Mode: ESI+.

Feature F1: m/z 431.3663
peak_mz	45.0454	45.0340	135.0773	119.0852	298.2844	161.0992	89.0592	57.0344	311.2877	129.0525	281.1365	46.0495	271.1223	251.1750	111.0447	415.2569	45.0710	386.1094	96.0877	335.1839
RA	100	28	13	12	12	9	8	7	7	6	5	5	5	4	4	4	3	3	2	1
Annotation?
Small ions: 119.0852 C9H11+, 89.0592 C4H9O2+, 57.0344 C3H5O+, 45.0340 C2H5O+.

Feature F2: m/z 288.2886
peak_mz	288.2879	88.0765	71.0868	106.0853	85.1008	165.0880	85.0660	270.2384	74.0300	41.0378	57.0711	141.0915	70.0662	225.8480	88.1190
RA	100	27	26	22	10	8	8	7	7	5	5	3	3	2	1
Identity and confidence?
Composition C17H38NO2+; not identified further. A better scan would help confirm this.

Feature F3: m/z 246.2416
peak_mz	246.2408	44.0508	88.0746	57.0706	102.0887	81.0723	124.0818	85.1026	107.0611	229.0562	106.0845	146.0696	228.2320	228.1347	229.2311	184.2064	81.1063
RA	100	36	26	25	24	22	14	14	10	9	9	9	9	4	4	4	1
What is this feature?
Likely formula C14H31NO2 ([M+H]+, ion C14H32NO2+).

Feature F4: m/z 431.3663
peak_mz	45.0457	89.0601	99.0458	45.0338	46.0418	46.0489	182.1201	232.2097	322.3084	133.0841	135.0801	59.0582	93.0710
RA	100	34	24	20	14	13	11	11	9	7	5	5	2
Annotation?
Small ions: 89.0601 C4H9O2+, 45.0338 C2H5O+. Often a marker: 89.0601 (polyethylene glycol unit); isomers are possible.

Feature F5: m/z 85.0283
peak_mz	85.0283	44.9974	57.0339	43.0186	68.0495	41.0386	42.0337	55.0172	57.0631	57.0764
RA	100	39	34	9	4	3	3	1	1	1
label	C4H5O2+ precursor	CHO2+ loss of C3H4	C3H5O+ loss of CO	C2H3O+ loss of C2H2O	-	C3H5+ loss of CO2	-	-	-	-
Which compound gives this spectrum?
Best ion formula, uncertain: C4H5O2+. Possibly formed in the source.

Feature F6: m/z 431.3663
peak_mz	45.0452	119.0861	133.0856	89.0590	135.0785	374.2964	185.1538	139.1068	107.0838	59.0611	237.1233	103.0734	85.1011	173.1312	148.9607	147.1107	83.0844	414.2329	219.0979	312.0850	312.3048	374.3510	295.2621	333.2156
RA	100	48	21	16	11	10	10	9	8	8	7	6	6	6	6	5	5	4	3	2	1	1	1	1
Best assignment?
Small ions: 119.0861 C9H11+, 89.0590 C4H9O2+, 85.1011 C6H13+, 83.0844 C6H11+, 59.0611 C2H7N2+. Often a marker: 89.0590 (polyethylene glycol unit); isomers are possible.

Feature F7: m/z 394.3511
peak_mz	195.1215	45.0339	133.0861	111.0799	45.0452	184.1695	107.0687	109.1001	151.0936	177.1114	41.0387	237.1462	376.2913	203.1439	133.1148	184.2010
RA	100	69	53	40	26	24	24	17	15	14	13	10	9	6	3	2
label	C8H19O5+ loss of C13H29N	C2H5O+	-	C7H11O+	-	C11H22NO+	-	C8H13+	-	-	C3H5+	-	-	-	-	-
Identity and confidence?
Best ion formula, uncertain: C21H48NO5+.

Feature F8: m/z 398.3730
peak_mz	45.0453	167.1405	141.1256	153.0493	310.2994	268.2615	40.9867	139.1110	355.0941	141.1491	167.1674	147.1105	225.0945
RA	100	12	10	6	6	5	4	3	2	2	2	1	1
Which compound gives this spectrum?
Ranked ion formulas (unconfirmed): C23H48N3O2+ (score 0.53, explains 72%). Top candidate: [M+H]+ of C23H47N3O2.

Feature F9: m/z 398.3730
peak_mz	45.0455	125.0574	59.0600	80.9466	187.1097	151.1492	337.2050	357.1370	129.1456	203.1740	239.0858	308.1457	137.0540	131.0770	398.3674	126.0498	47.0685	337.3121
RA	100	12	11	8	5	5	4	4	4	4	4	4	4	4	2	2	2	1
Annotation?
Small ions: 59.0600 C2H7N2+. Ranked ion formulas (unconfirmed): C23H48N3O2+ (score 0.24, explains 48%).

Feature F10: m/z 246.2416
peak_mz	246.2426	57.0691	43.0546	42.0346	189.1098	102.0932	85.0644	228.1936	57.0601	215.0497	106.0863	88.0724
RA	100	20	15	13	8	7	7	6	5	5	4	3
label	C14H32NO2+ precursor	C4H9+ loss of C10H23NO2	C3H7+	C2H4N+	-	-	C5H9O+ loss of C9H23NO	-	-	-	C4H12NO2+ loss of C10H20	-
Which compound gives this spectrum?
Likely formula C14H31NO2 ([M+H]+, ion C14H32NO2+).
Candidates, with the chance of each: 26% 2-[decyl(2-hydroxyethyl)amino]ethanol, CCCCCCCCCCN(CCO)CCO as [M+H]+; 13% Myristic acid, CCCCCCCCCCCCCC(=O)O as [M+NH4]+; 61% none of these

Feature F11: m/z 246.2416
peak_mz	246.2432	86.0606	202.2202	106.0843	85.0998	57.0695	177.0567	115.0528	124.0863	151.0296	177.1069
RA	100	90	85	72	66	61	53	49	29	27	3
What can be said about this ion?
Small ions: 57.0695 C4H9+.

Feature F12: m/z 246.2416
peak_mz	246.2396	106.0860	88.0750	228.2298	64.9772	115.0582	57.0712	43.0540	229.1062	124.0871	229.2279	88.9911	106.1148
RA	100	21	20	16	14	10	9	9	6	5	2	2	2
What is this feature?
Small ions: 106.0860 C4H12NO2+, 88.0750 C4H10NO+, 43.0540 C3H7+.

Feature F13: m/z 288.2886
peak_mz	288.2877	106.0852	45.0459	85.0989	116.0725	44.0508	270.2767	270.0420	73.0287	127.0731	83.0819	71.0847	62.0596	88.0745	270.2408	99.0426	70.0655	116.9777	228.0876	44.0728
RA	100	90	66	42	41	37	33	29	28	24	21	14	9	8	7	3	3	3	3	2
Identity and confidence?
Composition C17H38NO2+; not identified further.

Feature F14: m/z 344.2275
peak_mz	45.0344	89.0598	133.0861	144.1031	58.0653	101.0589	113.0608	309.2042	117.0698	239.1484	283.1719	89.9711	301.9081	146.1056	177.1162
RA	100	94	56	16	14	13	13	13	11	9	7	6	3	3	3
label	C2H5O+	C4H9O2+	C6H13O3+	-	-	C5H9O2+	-	-	C9H9+	C10H23O6+ loss of C4H11NO2	-	-	-	-	-
Identity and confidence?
Likely heptaethylene glycol, OCCOCCOCCOCCOCCOCCOCCO (C14H30O8, [M+NH4]+).
Candidates for C14H30O8 [M+NH4]+, with the chance of each: 87% heptaethylene glycol, OCCOCCOCCOCCOCCOCCOCCO; 13% none of these

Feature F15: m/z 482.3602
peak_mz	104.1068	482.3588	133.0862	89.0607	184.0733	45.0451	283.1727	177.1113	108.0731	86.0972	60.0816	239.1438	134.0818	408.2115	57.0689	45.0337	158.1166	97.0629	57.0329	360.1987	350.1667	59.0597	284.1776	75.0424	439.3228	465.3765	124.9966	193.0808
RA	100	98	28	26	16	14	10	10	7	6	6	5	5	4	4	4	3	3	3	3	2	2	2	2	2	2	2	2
label	C5H14NO+	C24H53NO6P+ precursor	-	-	C5H15NO4P+	-	-	-	-	C5H12N+	C3H10N+	-	C5H12NO3+	-	-	-	-	-	-	-	-	-	-	-	-	-	-	-
What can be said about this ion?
A weak lead: LPC O-16:0, C24H52NO6P, [M+H]+.

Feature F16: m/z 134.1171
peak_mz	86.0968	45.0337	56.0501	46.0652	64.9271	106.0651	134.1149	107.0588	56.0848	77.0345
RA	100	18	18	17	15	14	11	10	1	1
label	C5H12N+ loss of CH4O2	C2H5O+ loss of C4H11NO	C3H6N+ loss of C3H10O2	C2H8N+ loss of C4H8O2	-	-	-	-	-	-
Which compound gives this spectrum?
Likely formula C6H15NO2 ([M+H]+, ion C6H16NO2+).

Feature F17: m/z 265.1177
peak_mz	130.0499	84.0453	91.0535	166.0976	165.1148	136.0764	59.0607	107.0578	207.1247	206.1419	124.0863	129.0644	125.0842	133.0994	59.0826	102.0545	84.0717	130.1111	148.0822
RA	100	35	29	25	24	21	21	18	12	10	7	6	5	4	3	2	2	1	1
label	C5H8NO3+ loss of C8H9NO	C4H6NO+ loss of C9H11NO3	C7H7+ benzyl/tropylium	C10H14O2+•	C10H15NO+•	C8H10NO+ loss of C5H7NO3	C2H7N2+	-	C12H17NO2+•	-	-	-	-	-	-	-	-	-	-
What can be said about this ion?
Likely Phenylacetylglutamine, NC(=O)CCC(NC(=O)Cc1ccccc1)C(=O)O (C13H16N2O4, [M+H]+).
Candidates for C13H16N2O4 [M+H]+, with the chance of each: 81% Phenylacetylglutamine, NC(=O)CCC(NC(=O)Cc1ccccc1)C(=O)O; 19% none of these

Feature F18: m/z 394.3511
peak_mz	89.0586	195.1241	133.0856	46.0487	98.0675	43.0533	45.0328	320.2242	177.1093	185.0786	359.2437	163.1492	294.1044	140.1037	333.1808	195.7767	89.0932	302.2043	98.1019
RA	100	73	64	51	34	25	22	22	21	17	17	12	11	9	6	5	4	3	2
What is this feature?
Best ion formula, uncertain: C21H48NO5+. The call may need more than this one scan.

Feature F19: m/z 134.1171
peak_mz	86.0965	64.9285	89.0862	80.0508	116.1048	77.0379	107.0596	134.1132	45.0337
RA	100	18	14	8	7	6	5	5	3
label	C5H12N+ loss of CH4O2	-	-	-	-	-	-	-	-
Identity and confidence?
Best ion formula, uncertain: C6H16NO2+. The call may need more than this one scan.

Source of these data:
Sample origin: Homo sapiens
Mass spectrometer: 6545 Q-TOF LC/MS
Dataset: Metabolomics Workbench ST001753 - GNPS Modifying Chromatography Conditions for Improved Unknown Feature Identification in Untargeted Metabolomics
